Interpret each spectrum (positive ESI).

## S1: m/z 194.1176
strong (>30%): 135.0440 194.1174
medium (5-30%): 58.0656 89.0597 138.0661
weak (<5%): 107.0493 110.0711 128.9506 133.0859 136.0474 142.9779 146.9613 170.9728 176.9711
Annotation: Composition C11H16NO2+; not identified further. A better scan would help confirm this. Elutes at 6 s.
Chance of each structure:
- (4-carboxyphenyl)methyl-trimethylazanium, C[N+](C)(C)Cc1ccc(C(=O)O)cc1 as [M]+: 0.22
- (3-carboxyphenyl)methyl-trimethylazanium, C[N+](C)(C)Cc1cccc(C(=O)O)c1 as [M]+: 0.17
- 1,3-Benzodioxolylbutanamine, CCC(N)Cc1ccc2c(c1)OCO2 as [M+H]+: 0.05
- something else: 0.56

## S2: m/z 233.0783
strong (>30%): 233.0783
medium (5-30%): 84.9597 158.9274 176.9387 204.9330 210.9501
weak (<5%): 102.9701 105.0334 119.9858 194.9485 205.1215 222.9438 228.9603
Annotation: Reads as inorganic or metal-containing ion. Elutes at 9 s.

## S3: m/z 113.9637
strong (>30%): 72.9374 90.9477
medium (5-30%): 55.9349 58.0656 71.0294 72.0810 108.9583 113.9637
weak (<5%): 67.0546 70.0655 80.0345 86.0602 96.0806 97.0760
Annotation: Probably not a sample metabolite as such: iron adduct ion, FeC2H4NO+. Elutes at 5 s.

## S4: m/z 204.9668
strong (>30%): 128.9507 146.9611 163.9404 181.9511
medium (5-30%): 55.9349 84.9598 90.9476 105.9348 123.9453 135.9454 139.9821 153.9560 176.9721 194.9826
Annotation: Reads as inorganic or metal-containing ion. Elutes at 8 s.

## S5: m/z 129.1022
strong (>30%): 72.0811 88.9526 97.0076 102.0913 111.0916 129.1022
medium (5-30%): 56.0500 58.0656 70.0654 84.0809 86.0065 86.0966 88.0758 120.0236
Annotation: Ion C6H13N2O+, likely [M+H]+ of C6H12N2O; structure open. Elutes at 3 s.

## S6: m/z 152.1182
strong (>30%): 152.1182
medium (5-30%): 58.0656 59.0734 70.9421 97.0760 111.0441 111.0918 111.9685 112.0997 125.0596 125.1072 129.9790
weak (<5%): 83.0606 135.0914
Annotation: Assigned ions: 125.1072 C7H13N2+, 111.0918 C6H11N2+, 97.0760 C5H9N2+, 58.0656 C3H8N+. Ion formula probably C8H14N3+. Elutes at 4 s.

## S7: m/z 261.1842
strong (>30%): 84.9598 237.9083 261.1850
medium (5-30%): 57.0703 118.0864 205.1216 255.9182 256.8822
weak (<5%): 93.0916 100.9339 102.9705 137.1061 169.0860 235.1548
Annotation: Losses from the precursor: C4H8 to 205.1216. Elutes at 3 s.

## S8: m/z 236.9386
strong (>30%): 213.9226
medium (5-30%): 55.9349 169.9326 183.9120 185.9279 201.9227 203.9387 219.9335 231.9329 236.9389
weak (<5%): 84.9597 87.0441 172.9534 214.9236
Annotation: Reads as inorganic or metal-containing ion. Elutes at 8 s.

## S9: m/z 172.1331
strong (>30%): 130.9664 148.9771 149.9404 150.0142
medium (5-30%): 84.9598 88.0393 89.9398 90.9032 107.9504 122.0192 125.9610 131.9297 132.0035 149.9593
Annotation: Ion formula probably C9H18NO2+. Much of the strong signal is not assigned to this ion. Elutes at 11 s.

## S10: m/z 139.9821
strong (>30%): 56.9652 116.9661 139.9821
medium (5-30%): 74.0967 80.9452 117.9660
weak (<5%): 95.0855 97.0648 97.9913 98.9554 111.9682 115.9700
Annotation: Reads as inorganic or metal-containing ion. A better scan would help confirm this. Elutes at 10 s.

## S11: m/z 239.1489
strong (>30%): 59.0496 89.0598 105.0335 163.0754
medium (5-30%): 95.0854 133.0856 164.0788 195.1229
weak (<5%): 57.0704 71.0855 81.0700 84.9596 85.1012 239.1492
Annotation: Assigned ions: 133.0856 C6H13O3+, 105.0335 C7H5O+, 89.0598 C4H9O2+, 59.0496 C3H7O+. [M+H]+ of C10H22O6; best candidate, uncertain: pentaethylene glycol, OCCOCCOCCOCCOCCO. Elutes at 10 s.
Chance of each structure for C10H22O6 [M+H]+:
- pentaethylene glycol, OCCOCCOCCOCCOCCO: 0.53
- something else: 0.47

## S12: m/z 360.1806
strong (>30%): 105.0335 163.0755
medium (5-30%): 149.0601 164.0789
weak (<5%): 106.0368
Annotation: [M+NH4]+ of C20H22O5; best candidate, uncertain: Di(propylene glycol) dibenzoate, CC(COCC(C)OC(=O)c1ccccc1)OC(=O)c1ccccc1. Elutes at 6 s.
Chance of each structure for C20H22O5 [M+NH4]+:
- Di(propylene glycol) dibenzoate, CC(COCC(C)OC(=O)c1ccccc1)OC(=O)c1ccccc1: 0.63
- 2-(2-benzoyloxypropoxy)propyl benzoate, CC(COC(=O)c1ccccc1)OCC(C)OC(=O)c1ccccc1: 0.14
- 2-(1-benzoyloxypropan-2-yloxy)propyl benzoate, CC(COC(=O)c1ccccc1)OC(C)COC(=O)c1ccccc1: 0.06
- 3-(3-benzoyloxypropoxy)propyl benzoate, O=C(OCCCOCCCOC(=O)c1ccccc1)c1ccccc1: 0.04
- something else: 0.13

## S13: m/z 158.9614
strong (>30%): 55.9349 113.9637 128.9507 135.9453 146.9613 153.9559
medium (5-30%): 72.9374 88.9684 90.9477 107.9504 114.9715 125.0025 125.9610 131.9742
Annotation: Reads as inorganic or metal-containing ion. Elutes at 4 s.

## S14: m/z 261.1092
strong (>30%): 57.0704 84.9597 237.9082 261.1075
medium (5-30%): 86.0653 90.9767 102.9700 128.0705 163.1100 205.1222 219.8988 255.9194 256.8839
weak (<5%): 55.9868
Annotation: Reads as inorganic or metal-containing ion. Elutes at 9 s.

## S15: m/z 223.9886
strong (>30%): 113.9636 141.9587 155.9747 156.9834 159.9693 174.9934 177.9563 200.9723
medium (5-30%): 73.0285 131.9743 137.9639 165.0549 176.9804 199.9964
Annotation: Reads as inorganic or metal-containing ion. Elutes at 9 s.

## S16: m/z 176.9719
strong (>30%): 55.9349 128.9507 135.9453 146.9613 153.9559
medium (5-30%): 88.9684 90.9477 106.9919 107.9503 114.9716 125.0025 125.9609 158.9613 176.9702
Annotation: Reads as inorganic or metal-containing ion. Elutes at 6 s.

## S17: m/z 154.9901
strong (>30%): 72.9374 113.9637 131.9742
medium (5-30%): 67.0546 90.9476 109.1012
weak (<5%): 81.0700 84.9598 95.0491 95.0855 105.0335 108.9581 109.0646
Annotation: Reads as inorganic or metal-containing ion. Elutes at 10 s.

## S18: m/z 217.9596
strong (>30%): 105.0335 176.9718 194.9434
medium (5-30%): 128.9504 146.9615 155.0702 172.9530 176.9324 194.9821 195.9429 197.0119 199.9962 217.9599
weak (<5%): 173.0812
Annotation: Reads as inorganic or metal-containing ion. Elutes at 10 s.

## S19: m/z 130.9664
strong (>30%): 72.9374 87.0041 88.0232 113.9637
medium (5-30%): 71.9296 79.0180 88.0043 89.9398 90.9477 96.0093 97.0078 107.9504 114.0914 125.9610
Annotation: Probably not a sample metabolite as such: iron adduct ion, FeC2H5NO2+. Elutes at 5 s.

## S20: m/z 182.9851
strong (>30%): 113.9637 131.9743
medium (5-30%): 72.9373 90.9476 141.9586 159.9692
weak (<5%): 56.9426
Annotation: Reads as inorganic or metal-containing ion. Elutes at 5 s.

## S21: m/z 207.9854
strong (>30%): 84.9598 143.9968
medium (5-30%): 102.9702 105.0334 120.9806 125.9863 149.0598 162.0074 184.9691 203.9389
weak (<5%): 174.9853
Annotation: Reads as inorganic or metal-containing ion. Elutes at 10 s.

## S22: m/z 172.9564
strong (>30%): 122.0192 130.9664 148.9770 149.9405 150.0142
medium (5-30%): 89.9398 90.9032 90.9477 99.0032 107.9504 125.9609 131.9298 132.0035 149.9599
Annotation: Reads as inorganic or metal-containing ion. Elutes at 13 s.

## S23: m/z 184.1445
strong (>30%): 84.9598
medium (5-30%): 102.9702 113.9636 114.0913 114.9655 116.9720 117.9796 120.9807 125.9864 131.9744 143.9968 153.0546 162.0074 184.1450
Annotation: No annotation. Elutes at 4 s.

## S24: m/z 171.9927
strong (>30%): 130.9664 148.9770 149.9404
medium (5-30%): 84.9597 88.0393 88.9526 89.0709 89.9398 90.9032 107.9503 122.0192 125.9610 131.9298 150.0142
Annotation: Reads as inorganic or metal-containing ion. Elutes at 10 s.

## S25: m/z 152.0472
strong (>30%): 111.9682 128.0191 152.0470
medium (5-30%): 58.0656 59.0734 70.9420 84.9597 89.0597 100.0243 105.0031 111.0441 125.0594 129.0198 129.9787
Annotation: Unassigned. Elutes at 9 s.

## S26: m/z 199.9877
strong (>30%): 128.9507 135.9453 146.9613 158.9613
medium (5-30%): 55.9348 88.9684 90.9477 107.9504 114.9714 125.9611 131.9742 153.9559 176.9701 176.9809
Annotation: Reads as inorganic or metal-containing ion. Elutes at 8 s.

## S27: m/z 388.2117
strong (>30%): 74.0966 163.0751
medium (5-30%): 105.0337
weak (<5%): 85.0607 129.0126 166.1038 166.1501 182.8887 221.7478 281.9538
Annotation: Ion formula probably C22H30NO5+. A better scan would help confirm this. Elutes at 8 s.

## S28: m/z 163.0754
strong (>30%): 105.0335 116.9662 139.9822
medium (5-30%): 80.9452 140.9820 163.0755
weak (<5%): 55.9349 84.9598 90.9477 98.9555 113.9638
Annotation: Composition C10H11O2+; not identified further. A better scan would help confirm this. Much of the strong signal is not assigned to this ion. Elutes at 2 s.

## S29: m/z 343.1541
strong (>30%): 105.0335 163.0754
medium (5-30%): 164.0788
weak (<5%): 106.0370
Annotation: Fragments: 163.0754 C10H11O2+, 105.0335 C7H5O+. [M+H]+ of C20H22O5; probably Di(propylene glycol) dibenzoate, CC(COCC(C)OC(=O)c1ccccc1)OC(=O)c1ccccc1 or a near isomer. Elutes at 13 s.
Chance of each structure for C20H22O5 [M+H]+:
- Di(propylene glycol) dibenzoate, CC(COCC(C)OC(=O)c1ccccc1)OC(=O)c1ccccc1: 0.31
- 2-(2-benzoyloxypropoxy)propyl benzoate, CC(COC(=O)c1ccccc1)OCC(C)OC(=O)c1ccccc1: 0.11
- 3-(3-benzoyloxypropoxy)propyl benzoate, O=C(OCCCOCCCOC(=O)c1ccccc1)c1ccccc1: 0.10
- 2-(1-benzoyloxypropan-2-yloxy)propyl benzoate, CC(COC(=O)c1ccccc1)OC(C)COC(=O)c1ccccc1: 0.09
- something else: 0.39

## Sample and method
Organism or sample type: Leptospira
Acquired on: Q Exactive
Preparation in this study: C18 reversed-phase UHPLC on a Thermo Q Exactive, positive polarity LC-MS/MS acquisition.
Method: C18 RP-UHPLC Q Exactive positive mode
Tags: Metabolomics, Leptospira
MassIVE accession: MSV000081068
